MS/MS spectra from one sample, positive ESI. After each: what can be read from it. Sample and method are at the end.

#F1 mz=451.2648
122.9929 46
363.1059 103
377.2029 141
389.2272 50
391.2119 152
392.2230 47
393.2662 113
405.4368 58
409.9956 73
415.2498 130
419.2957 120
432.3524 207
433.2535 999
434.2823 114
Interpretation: Mass differences fit H2O to 433.2535. Ranked ion formulas (unconfirmed): C20H39N2O9+, score 0.47. Retention 11.0 min.

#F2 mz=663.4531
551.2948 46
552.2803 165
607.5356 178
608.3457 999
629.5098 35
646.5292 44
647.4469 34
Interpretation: Composition C42H64O4P+; not identified further. A better scan would help confirm this. Much of the strong signal is not assigned to this ion. Retention 29.6 min.

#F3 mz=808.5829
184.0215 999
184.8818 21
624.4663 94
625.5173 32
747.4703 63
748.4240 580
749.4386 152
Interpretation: Best ion formula, uncertain: C46H83NO8P+. A better scan would help confirm this. Retention 19.5 min.

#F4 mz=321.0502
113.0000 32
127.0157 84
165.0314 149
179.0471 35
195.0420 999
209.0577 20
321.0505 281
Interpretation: Ranked ion formulas (unconfirmed): C8H19O9P2+, score 0.62; C14H15ClNaO5+, score 0.16. If right, neutral C8H18O9P2, [M+H]+. Under C8H19O9P2+: assigned ions: 195.0420 C6H12O5P+, 165.0314 C5H10O4P+, 127.0157 C2H8O4P+. Retention 2.2 min.

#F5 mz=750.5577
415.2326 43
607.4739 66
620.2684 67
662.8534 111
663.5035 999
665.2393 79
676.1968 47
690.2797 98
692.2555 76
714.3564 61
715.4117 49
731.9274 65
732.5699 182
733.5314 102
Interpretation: Mass differences fit NH3 to 733.5314. Ranked ion formulas (unconfirmed): C49H72N3O3+, score 0.15. Retention 32.1 min.

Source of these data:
Instrument: LTQ Velos ETD
Sample: method: LC-MS/MS lipidomics positive mode; run type: pooled QC
Dataset: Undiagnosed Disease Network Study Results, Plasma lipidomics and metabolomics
